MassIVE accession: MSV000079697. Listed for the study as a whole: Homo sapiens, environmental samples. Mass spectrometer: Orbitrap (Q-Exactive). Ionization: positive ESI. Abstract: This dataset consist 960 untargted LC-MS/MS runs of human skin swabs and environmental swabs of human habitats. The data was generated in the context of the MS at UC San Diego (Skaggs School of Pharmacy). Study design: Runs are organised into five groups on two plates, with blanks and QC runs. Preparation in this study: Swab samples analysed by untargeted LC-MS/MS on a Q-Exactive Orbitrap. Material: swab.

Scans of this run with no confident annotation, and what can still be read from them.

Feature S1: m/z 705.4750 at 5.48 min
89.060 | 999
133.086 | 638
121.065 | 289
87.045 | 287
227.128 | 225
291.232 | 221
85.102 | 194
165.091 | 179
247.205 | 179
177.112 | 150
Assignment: [M+H]+ of C37H68O12; a weak lead is CCCCCCCCCc1ccc(OCCOCCOCCOCCOCCOCCOCCOCCOCCOCCOCCO)cc1 or something close to it. Class: Phenol ethers.
Fragment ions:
- 291.232 C19H31O2+
- 247.205 C17H27O+
- 227.128 C12H19O4+
- 177.112 C8H17O4+
- 165.091 C10H13O2+
- 121.065 C8H9O+
- 89.060 C4H9O2+
- 87.045 C4H7O2+
- 85.102 C6H13+
Chance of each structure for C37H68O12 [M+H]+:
- CCCCCCCCCc1ccc(OCCOCCOCCOCCOCCOCCOCCOCCOCCOCCOCCO)cc1: 38%
- CCCCCCC(C)(C)c1ccc(OCCOCCOCCOCCOCCOCCOCCOCCOCCOCCOCCO)cc1: 4%
- CCC(C)CCC(CC)c1ccc(OCCOCCOCCOCCOCCOCCOCCOCCOCCOCCOCCO)cc1: 3%
- none of these: 55%

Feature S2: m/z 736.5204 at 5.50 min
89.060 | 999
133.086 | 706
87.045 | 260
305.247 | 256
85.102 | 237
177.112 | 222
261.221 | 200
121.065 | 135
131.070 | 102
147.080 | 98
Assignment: C38H74NO12+; most likely C38H70O12 as [M+NH4]+. No structure assigned. Class: Phenol ethers.
Fragment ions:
- 305.247 C20H33O2+
- 261.221 C18H29O+
- 177.112 C8H17O4+
- 147.080 C10H11O+
- 131.070 C6H11O3+
- 121.065 C8H9O+
- 89.060 C4H9O2+
- 87.045 C4H7O2+
- 85.102 C6H13+
Chance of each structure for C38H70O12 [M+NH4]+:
- CCCCCCCCCCc1ccc(OCCOCCOCCOCCOCCOCCOCCOCCOCCOCCOCCO)cc1 (in silico): 12%
- none of these: 88%

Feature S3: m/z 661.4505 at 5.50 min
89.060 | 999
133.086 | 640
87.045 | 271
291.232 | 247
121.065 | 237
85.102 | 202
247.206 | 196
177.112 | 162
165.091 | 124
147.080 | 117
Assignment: [M+H]+ of C35H64O11; a weak lead is CCCCCCCCCc1ccc(OCCOCCOCCOCCOCCOCCOCCOCCOCCOCCO)cc1 or something close to it.
Fragment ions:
- 291.232 C19H31O2+
- 247.206 C17H27O+
- 177.112 C8H17O4+
- 165.091 C10H13O2+
- 147.080 C10H11O+
- 121.065 C8H9O+
- 89.060 C4H9O2+
- 87.045 C4H7O2+
- 85.102 C6H13+
Chance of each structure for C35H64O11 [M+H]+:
- CCCCCCCCCc1ccc(OCCOCCOCCOCCOCCOCCOCCOCCOCCOCCO)cc1: 28%
- CC(C)C(C)CC(C)(C)c1ccc(OCCOCCOCCOCCOCCOCCOCCOCCOCCOCCO)cc1: 7%
- CCCCCCC(C)(C)c1ccc(OCCOCCOCCOCCOCCOCCOCCOCCOCCOCCO)cc1: 3%
- CCC(C)CCC(CC)c1ccc(OCCOCCOCCOCCOCCOCCOCCOCCOCCOCCO)cc1: 3%
- CC(C)CCCCCCc1ccc(OCCOCCOCCOCCOCCOCCOCCOCCOCCOCCO)cc1: 3%
- none of these: 56%

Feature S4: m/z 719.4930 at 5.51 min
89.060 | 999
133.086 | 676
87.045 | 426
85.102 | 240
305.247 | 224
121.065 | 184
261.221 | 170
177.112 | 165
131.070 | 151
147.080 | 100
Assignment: Best ion formula, uncertain: C38H71O12+.
Fragment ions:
- 305.247 C20H33O2+
- 261.221 C18H29O+
- 177.112 C8H17O4+
- 147.080 C10H11O+
- 131.070 C6H11O3+
- 121.065 C8H9O+
- 89.060 C4H9O2+
- 87.045 C4H7O2+
- 85.102 C6H13+

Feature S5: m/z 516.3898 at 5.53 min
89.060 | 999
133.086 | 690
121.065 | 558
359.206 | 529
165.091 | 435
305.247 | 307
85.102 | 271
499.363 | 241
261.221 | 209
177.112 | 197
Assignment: [M+NH4]+ of C28H50O7; a weak lead is CCCCCCCCCCc1ccc(OCCOCCOCCOCCOCCOCCO)cc1 or something close to it.
Fragment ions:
- 499.363 C28H51O7+ (loss of NH3)
- 359.206 C18H31O7+ (loss of C10H23N)
- 261.221 C18H29O+
- 165.091 C10H13O2+
- 121.065 C8H9O+
- 85.102 C6H13+
Chance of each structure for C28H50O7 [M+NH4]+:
- CCCCCCCCCCc1ccc(OCCOCCOCCOCCOCCOCCO)cc1: 30%
- CCCCCCCC(C)(C)c1ccc(OCCOCCOCCOCCOCCOCCO)cc1 (in silico): 3%
- none of these: 67%

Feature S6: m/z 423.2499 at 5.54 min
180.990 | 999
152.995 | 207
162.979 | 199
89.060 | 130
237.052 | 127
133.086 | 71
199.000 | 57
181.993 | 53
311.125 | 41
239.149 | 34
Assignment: Tentatively dibutyl 2-dibutoxyphosphorylbutanedioate, CCCCOC(=O)CC(C(=O)OCCCC)P(=O)(OCCCC)OCCCC (C20H39O7P, [M+H]+).
Fragment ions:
- 311.125 C12H24O7P+ (loss of C8H16)
- 237.052 C8H14O6P+ (loss of C12H26O)
- 199.000 C4H8O7P+
- 180.990 C4H6O6P+
- 162.979 C4H4O5P+
- 152.995 C3H6O5P+
- 89.060 C4H9O2+
Chance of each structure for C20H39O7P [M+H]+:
- dibutyl 2-dibutoxyphosphorylbutanedioate, CCCCOC(=O)CC(C(=O)OCCCC)P(=O)(OCCCC)OCCCC: 54%
- none of these: 46%

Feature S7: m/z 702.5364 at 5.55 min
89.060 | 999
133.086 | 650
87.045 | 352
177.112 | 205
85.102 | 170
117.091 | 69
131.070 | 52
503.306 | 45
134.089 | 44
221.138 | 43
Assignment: C35H76NO12+; most likely C35H72O12 as [M+NH4]+. No structure assigned. Class: Organooxygen compounds.
Fragment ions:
- 503.306 C22H47O12+ (loss of C13H29N)
- 221.138 C10H21O5+
- 177.112 C8H17O4+
- 131.070 C6H11O3+
- 117.091 C6H13O2+
- 89.060 C4H9O2+
- 87.045 C4H7O2+
- 85.102 C6H13+
Chance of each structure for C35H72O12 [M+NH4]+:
- CCCCCCCCCCCCCOCCOCCOCCOCCOCCOCCOCCOCCOCCOCCOCCO: 47%
- CC(C)CCCCCCCCCCOCCOCCOCCOCCOCCOCCOCCOCCOCCOCCOCCO: 4%
- none of these: 49%

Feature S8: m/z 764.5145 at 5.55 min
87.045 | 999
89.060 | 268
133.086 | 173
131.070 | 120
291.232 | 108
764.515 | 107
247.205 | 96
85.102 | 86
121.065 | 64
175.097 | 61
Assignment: Tentatively CCCCCCCCCc1ccc(OCCOCCOCCOCCOCCOCCOCCOCCOCCOCCOCCOC(C)=O)cc1 (C39H70O13, [M+NH4]+).
Fragment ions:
- 764.515 C39H74NO13+ (precursor)
- 291.232 C19H31O2+
- 247.205 C17H27O+
- 175.097 C8H15O4+
- 131.070 C6H11O3+
- 121.065 C8H9O+
- 89.060 C4H9O2+
- 87.045 C4H7O2+
- 85.102 C6H13+
Chance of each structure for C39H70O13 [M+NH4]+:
- CCCCCCCCCc1ccc(OCCOCCOCCOCCOCCOCCOCCOCCOCCOCCOCCOC(C)=O)cc1: 64%
- none of these: 36%

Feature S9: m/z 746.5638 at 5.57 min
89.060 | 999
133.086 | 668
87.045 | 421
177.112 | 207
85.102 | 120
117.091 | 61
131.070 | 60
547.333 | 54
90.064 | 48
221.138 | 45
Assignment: Best ion formula, uncertain: C37H80NO13+. Class: Organooxygen compounds.
Fragment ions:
- 547.333 C24H51O13+ (loss of C13H29N)
- 221.138 C10H21O5+
- 177.112 C8H17O4+
- 131.070 C6H11O3+
- 117.091 C6H13O2+
- 89.060 C4H9O2+
- 87.045 C4H7O2+
- 85.102 C6H13+
Chance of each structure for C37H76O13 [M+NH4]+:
- CCCCCCCCCCCCCOCCOCCOCCOCCOCCOCCOCCOCCOCCOCCOCCOCCO: 16%
- CCCCCCCCCCCC(C)OCCOCCOCCOCCOCCOCCOCCOCCOCCOCCOCCOCCO (in silico): 6%
- none of these: 78%

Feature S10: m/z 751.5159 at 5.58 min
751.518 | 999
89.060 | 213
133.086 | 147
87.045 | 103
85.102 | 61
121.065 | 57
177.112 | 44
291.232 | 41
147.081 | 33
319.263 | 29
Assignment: Best ion formula, uncertain: C37H76NaO13+. Another ion of the same compound would help confirm this.
Fragment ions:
- 751.518 C37H76NaO13+ (precursor)
- 319.263 C21H35O2+
- 291.232 C19H31O2+
- 177.112 C8H17O4+
- 147.081 C10H11O+
- 121.065 C8H9O+
- 89.060 C4H9O2+
- 87.045 C4H7O2+
- 85.102 C6H13+

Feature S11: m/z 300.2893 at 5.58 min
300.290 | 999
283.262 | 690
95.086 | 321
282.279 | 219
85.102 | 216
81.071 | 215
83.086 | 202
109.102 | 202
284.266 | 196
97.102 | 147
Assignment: Composition C18H38NO2+; not identified further.
Fragment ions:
- 300.290 C18H38NO2+ (precursor)
- 282.279 C18H36NO+ (loss of H2O)
- 109.102 C8H13+ (loss of C10H25NO2)
- 97.102 C7H13+
- 95.086 C7H11+
- 85.102 C6H13+
- 83.086 C6H11+
- 81.071 C6H9+

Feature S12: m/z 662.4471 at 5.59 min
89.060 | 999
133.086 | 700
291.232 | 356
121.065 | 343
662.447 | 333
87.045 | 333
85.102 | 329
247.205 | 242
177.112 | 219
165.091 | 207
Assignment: Tentatively CCCCCCCCCc1ccc(OCCOCCOCCOCCOCCOCCOCCOCCOCCC(=O)O)cc1 (C34H60O11, [M+NH4]+).
Fragment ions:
- 662.447 C34H64NO11+ (precursor)
- 291.232 C19H31O2+
- 247.205 C17H27O+
- 177.112 C8H17O4+
- 165.091 C10H13O2+
- 121.065 C8H9O+
- 89.060 C4H9O2+
- 87.045 C4H7O2+
- 85.102 C6H13+
Chance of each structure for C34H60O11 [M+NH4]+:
- CCCCCCCCCc1ccc(OCCOCCOCCOCCOCCOCCOCCOCCOCCC(=O)O)cc1: 56%
- CCCCCCCCCc1ccc(OCCOCCOCCOCCOCCOCCOCCOCCOCC(=O)OC)cc1: 5%
- CCCCCCCCc1ccc(OCCOCCOCCOCCOCCOCCOCCOCCOCCOCC=O)cc1: 3%
- none of these: 36%

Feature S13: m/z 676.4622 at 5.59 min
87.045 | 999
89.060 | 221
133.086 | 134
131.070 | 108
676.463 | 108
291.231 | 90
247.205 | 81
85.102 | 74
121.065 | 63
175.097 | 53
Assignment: Tentatively CCCCCCCCCc1ccc(OCCOCCOCCOCCOCCOCCOCCOCCOCCOC(C)=O)cc1 (C35H62O11, [M+NH4]+).
Fragment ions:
- 676.463 C35H66NO11+ (precursor)
- 291.231 C19H31O2+
- 247.205 C17H27O+
- 175.097 C8H15O4+
- 131.070 C6H11O3+
- 121.065 C8H9O+
- 89.060 C4H9O2+
- 87.045 C4H7O2+
- 85.102 C6H13+
Chance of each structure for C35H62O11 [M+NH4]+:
- CCCCCCCCCc1ccc(OCCOCCOCCOCCOCCOCCOCCOCCOCCOC(C)=O)cc1: 63%
- none of these: 37%

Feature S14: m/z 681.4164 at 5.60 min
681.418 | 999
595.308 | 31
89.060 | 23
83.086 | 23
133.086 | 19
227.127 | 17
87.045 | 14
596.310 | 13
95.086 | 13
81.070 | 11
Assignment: Tentatively CCCCCCCCCc1ccc(OCCOCCOCCOCCOCCOCCOCCOCCOCCOC(C)=O)cc1 (C35H62O11, [M+Na]+). Another ion of the same compound would help confirm this.
Fragment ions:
- 681.418 C35H62NaO11+ (precursor)
- 595.308 C29H48NaO11+ (loss of C6H14)
- 95.086 C7H11+
- 89.060 C4H9O2+
- 87.045 C4H7O2+
- 83.086 C6H11+
- 81.070 C6H9+

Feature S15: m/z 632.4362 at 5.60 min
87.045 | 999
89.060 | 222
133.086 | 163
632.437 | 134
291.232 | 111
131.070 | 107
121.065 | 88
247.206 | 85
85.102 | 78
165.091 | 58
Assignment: Tentatively CCCCCCCCCc1ccc(OCCOCCOCCOCCOCCOCCOCCOCCOC(C)=O)cc1 (C33H58O10, [M+NH4]+).
Fragment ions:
- 632.437 C33H62NO10+ (precursor)
- 291.232 C19H31O2+
- 247.206 C17H27O+
- 165.091 C10H13O2+
- 131.070 C6H11O3+
- 121.065 C8H9O+
- 89.060 C4H9O2+
- 87.045 C4H7O2+
- 85.102 C6H13+
Chance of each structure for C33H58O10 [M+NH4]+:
- CCCCCCCCCc1ccc(OCCOCCOCCOCCOCCOCCOCCOCCOC(C)=O)cc1: 63%
- CCCCCCCCCc1ccc(OCCOCCOCCOCCOCCOCCOCCOCCOCC=O)cc1: 5%
- none of these: 32%

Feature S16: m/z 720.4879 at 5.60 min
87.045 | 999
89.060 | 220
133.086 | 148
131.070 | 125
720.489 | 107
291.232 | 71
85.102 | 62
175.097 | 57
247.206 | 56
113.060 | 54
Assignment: [M+NH4]+ of C37H66O12, probably CCCCCCCCCc1ccc(OCCOCCOCCOCCOCCOCCOCCOCCOCCOCCOC(C)=O)cc1.
Fragment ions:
- 720.489 C37H70NO12+ (precursor)
- 291.232 C19H31O2+ from *CCOCCOc1ccc(CCCCCCCCC)cc1
- 247.206 C17H27O+ from *CCOc1ccc(CCCCCCCCC)cc1
- 175.097 C8H15O4+ from *CCOCCOCCOC(C)=O
- 131.070 C6H11O3+ from *CCOCCOC(C)=O
- 113.060 C6H9O2+
- 89.060 C4H9O2+ from *CCOC(C)=O
- 87.045 C4H7O2+ from *CCOC(C)=O
- 85.102 C6H13+ from *CCCCCC
Chance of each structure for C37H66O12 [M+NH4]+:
- CCCCCCCCCc1ccc(OCCOCCOCCOCCOCCOCCOCCOCCOCCOCCOC(C)=O)cc1: 73%
- none of these: 27%

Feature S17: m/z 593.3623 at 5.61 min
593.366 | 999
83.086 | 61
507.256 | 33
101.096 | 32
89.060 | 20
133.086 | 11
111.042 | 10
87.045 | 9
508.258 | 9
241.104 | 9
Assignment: Small ions: 101.096 C6H13O+, 89.060 C4H9O2+, 87.045 C4H7O2+, 83.086 C6H11+. Possible markers: 89.060 (polyethylene glycol unit). No confident formula. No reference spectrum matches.

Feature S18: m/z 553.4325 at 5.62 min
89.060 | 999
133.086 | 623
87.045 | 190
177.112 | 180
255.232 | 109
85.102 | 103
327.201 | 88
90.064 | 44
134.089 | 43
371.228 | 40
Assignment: C29H61O9+; most likely C29H60O9 as [M+H]+. No structure assigned. Class: Organooxygen compounds.
Fragment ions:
- 371.228 C16H35O9+ (loss of C13H26)
- 327.201 C14H31O8+
- 255.232 C16H31O2+
- 177.112 C8H17O4+
- 89.060 C4H9O2+
- 87.045 C4H7O2+
- 85.102 C6H13+
Chance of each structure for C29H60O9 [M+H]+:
- CCCCCCCCCCCCCOCCOCCOCCOCCOCCOCCOCCOCCO: 28%
- none of these: 72%

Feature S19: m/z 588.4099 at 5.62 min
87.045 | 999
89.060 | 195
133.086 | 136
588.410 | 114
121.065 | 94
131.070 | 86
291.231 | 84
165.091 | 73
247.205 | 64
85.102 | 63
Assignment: Tentatively CCCCCCCCCc1ccc(OCCOCCOCCOCCOCCOCCOCCOC(C)=O)cc1 (C31H54O9, [M+NH4]+).
Fragment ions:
- 588.410 C31H58NO9+ (precursor)
- 291.231 C19H31O2+
- 247.205 C17H27O+
- 165.091 C10H13O2+
- 131.070 C6H11O3+
- 121.065 C8H9O+
- 87.045 C4H7O2+
- 85.102 C6H13+
Chance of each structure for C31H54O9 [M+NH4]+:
- CCCCCCCCCc1ccc(OCCOCCOCCOCCOCCOCCOCCOC(C)=O)cc1: 63%
- CCCCCCCCCc1ccc(OCCOCCOCCOCCOCCOCCOCCOCC=O)cc1: 4%
- CCCCCCCCCc1ccc(OCCOCCOCCOCCOCCOCCOCCCC(=O)O)cc1: 4%
- none of these: 29%

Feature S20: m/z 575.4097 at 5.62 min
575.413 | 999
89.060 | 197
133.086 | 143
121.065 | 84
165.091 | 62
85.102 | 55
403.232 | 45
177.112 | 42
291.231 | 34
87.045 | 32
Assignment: Small ions: 121.065 C8H9O+, 89.060 C4H9O2+, 87.045 C4H7O2+, 85.102 C6H13+. Possible markers: 89.060 (polyethylene glycol unit). No confident formula. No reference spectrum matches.

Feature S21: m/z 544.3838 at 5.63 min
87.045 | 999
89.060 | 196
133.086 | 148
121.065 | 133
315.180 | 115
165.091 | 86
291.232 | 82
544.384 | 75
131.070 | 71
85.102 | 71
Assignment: Tentatively CCCCCCCCCc1ccc(OCCOCCOCCOCCOCCOCCOC(C)=O)cc1 (C29H50O8, [M+NH4]+). Class: Phenol ethers.
Fragment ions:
- 544.384 C29H54NO8+ (precursor)
- 315.180 C16H27O6+
- 291.232 C19H31O2+
- 165.091 C10H13O2+
- 131.070 C6H11O3+
- 121.065 C8H9O+
- 87.045 C4H7O2+
- 85.102 C6H13+
Chance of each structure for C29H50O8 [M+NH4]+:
- CCCCCCCCCc1ccc(OCCOCCOCCOCCOCCOCCOC(C)=O)cc1: 52%
- CCCCCCCCCc1ccc(OCCOCCOCCOCCOCCOCCCC(=O)O)cc1: 6%
- CCCCCCCCCc1ccc(OCCOCCOCCOCCOCCOCCOCC=O)cc1: 4%
- CCCCCCCCCc1ccc(OCCOCCOCCOCCOCCOCCC(=O)OC)cc1: 3%
- none of these: 35%

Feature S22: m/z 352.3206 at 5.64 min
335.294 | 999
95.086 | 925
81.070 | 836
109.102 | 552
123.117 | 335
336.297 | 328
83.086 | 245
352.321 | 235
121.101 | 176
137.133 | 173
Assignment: Tentatively the lipid FA 22:3 (C22H38O2, [M+NH4]+).
Fragment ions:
- 352.321 C22H42NO2+ (precursor)
- 335.294 C22H39O2+ (loss of NH3)
- 137.133 C10H17+
- 123.117 C9H15+
- 121.101 C9H13+
- 109.102 C8H13+
- 95.086 C7H11+
- 83.086 C6H11+
- 81.070 C6H9+

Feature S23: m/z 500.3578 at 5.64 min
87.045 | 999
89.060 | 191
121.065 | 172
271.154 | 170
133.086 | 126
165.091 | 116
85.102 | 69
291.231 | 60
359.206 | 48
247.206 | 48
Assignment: C27H50NO7+; most likely C27H46O7 as [M+NH4]+. No structure assigned.
Fragment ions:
- 359.206 C18H31O7+ (loss of C9H19N)
- 291.231 C19H31O2+
- 271.154 C14H23O5+
- 247.206 C17H27O+
- 165.091 C10H13O2+
- 121.065 C8H9O+
- 87.045 C4H7O2+
- 85.102 C6H13+
Chance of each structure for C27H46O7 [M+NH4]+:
- CCCCCCCCCc1ccc(OCCOCCOCCOCCOCCOC(C)=O)cc1: 23%
- none of these: 77%

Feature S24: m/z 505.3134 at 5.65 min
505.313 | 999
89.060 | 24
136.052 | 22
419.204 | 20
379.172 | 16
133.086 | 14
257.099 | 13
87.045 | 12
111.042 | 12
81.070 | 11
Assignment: C27H46NaO7+; most likely C27H46O7 as [M+Na]+. No structure assigned.
Fragment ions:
- 505.313 C27H46NaO7+ (precursor)
- 419.204 C21H32NaO7+ (loss of C6H14)
- 379.172 C18H28NaO7+ (loss of C9H18)
- 257.099 C10H18NaO6+
- 136.052 C8H8O2+•
- 111.042 C4H8NaO2+
- 87.045 C4H7O2+
- 81.070 C6H9+

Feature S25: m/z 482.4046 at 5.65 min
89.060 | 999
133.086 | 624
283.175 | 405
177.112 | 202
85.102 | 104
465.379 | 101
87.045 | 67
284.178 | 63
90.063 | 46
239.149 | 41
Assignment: C25H56NO7+; most likely C25H52O7 as [M+NH4]+. No structure assigned.
Fragment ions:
- 465.379 C25H53O7+ (loss of NH3)
- 283.175 C12H27O7+ (loss of C13H29N)
- 239.149 C10H23O6+
- 87.045 C4H7O2+
- 85.102 C6H13+
Chance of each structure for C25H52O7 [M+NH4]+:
- CCCCCCCCCCCCCOCCOCCOCCOCCOCCOCCO: 27%
- CCCCCCCCCCCC(C)OCCOCCOCCOCCOCCOCCO (in silico): 8%
- none of these: 65%

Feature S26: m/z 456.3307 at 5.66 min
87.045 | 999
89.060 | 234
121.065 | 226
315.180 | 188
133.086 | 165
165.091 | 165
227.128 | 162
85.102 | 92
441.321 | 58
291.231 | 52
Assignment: Tentative formulas, best first: C25H46NO6+ (score 0.54, explains 94%). Assuming C25H46NO6+: main product ions: 315.180 C16H27O6+, 291.231 C19H31O2+, 227.128 C12H19O4+, 165.091 C10H13O2+, 121.065 C8H9O+, 87.045 C4H7O2+, 85.102 C6H13+. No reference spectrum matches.

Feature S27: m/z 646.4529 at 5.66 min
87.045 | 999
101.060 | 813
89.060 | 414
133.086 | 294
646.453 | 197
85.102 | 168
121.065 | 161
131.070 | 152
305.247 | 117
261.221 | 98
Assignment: Tentative formulas, best first: C34H64NO10+ (score 0.66, explains 95%). The first would be C34H60O10 as [M+NH4]+. Assuming C34H64NO10+: main product ions: 305.247 C20H33O2+, 261.221 C18H29O+, 131.070 C6H11O3+, 121.065 C8H9O+, 101.060 C5H9O2+, 87.045 C4H7O2+, 85.102 C6H13+. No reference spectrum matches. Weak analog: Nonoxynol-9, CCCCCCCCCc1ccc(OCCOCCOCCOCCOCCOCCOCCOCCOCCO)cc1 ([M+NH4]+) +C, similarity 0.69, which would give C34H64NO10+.

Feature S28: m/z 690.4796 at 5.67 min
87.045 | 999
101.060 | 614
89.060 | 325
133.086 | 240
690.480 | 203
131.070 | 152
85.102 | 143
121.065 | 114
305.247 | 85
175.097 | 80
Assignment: C36H68NO11+; most likely C36H64O11 as [M+NH4]+. No structure assigned.
Fragment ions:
- 690.480 C36H68NO11+ (precursor)
- 305.247 C20H33O2+
- 175.097 C8H15O4+
- 131.070 C6H11O3+
- 121.065 C8H9O+
- 101.060 C5H9O2+
- 89.060 C4H9O2+
- 87.045 C4H7O2+
- 85.102 C6H13+
Chance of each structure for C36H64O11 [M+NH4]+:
- CCCCCCCCCc1ccc(OCCOCCOCCOCCOCCOCCOCCOCCOCCC(=O)OCC)cc1: 10%
- none of these: 90%

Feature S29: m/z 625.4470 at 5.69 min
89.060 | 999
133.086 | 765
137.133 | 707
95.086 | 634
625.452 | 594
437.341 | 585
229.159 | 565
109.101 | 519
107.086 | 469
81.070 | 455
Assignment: Small ions: 137.133 C10H17+, 109.101 C8H13+, 107.086 C8H11+, 95.086 C7H11+, 89.060 C4H9O2+, 81.070 C6H9+. Possible markers: 89.060 (polyethylene glycol unit). No confident formula. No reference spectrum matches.

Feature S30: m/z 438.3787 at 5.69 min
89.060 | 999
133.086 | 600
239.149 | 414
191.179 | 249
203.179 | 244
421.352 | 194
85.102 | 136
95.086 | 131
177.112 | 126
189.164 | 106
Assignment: C23H52NO6+; most likely C23H48O6 as [M+NH4]+. No structure assigned.
Fragment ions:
- 421.352 C23H49O6+ (loss of NH3)
- 239.149 C10H23O6+ (loss of C13H29N)
- 203.179 C15H23+
- 191.179 C14H23+
- 189.164 C14H21+
- 95.086 C7H11+
- 85.102 C6H13+
Chance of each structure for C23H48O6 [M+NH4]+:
- 2-[2-[2-[2-(2-tridecoxyethoxy)ethoxy]ethoxy]ethoxy]ethanol, CCCCCCCCCCCCCOCCOCCOCCOCCOCCO: 36%
- CCCCCCCCC(CCCC)OCCOCCOCCOCCOCCO: 5%
- none of these: 59%

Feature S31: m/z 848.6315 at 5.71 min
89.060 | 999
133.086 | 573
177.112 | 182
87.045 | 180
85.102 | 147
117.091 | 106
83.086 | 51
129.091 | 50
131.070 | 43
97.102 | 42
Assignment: C42H90NO15+; most likely C42H86O15 as [M+NH4]+. No structure assigned.
Fragment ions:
- 177.112 C8H17O4+
- 131.070 C6H11O3+
- 129.091 C7H13O2+
- 117.091 C6H13O2+
- 97.102 C7H13+
- 89.060 C4H9O2+
- 87.045 C4H7O2+
- 85.102 C6H13+
- 83.086 C6H11+
Chance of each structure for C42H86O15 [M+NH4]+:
- CCCCCCCCCCCCCCOCCOCCOCCOCCOCCOCCOCCOCCOCCOCCOCCOCCOCCOCCO: 47%
- none of these: 53%

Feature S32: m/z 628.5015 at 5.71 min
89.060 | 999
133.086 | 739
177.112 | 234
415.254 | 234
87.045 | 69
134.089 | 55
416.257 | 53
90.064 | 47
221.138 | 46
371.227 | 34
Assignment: [M+NH4]+ of C32H66O10; a weak lead is CCCCCCCCCCCCCCOCCOCCOCCOCCOCCOCCOCCOCCOCCO or something close to it. Class: Organooxygen compounds.
Fragment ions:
- 415.254 C18H39O10+
- 221.138 C10H21O5+
- 177.112 C8H17O4+
- 89.060 C4H9O2+
- 87.045 C4H7O2+
Chance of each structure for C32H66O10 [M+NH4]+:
- CCCCCCCCCCCCCCOCCOCCOCCOCCOCCOCCOCCOCCOCCO: 65%
- none of these: 35%

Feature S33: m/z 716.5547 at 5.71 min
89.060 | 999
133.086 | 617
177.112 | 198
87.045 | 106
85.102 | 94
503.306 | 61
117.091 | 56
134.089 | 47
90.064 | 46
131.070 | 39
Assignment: [M+NH4]+ of C36H74O12; a weak lead is CCCCCCCCCCCCCCOCCOCCOCCOCCOCCOCCOCCOCCOCCOCCOCCO or something close to it. Class: Organooxygen compounds.
Fragment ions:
- 503.306 C22H47O12+
- 177.112 C8H17O4+
- 117.091 C6H13O2+
- 89.060 C4H9O2+
- 87.045 C4H7O2+
- 85.102 C6H13+
Chance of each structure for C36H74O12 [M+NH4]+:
- CCCCCCCCCCCCCCOCCOCCOCCOCCOCCOCCOCCOCCOCCOCCOCCO: 69%
- none of these: 31%

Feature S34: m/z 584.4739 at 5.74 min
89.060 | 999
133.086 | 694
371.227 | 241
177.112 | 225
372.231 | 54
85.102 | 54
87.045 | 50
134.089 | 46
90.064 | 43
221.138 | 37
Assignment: [M+NH4]+ of C30H62O9; a weak lead is CCCCCCCCCCCCCCOCCOCCOCCOCCOCCOCCOCCOCCO or something close to it. Class: Organooxygen compounds.
Fragment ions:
- 371.227 C16H35O9+
- 177.112 C8H17O4+
- 89.060 C4H9O2+
- 87.045 C4H7O2+
- 85.102 C6H13+
Chance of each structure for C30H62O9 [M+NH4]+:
- CCCCCCCCCCCCCCOCCOCCOCCOCCOCCOCCOCCOCCO: 59%
- none of these: 41%
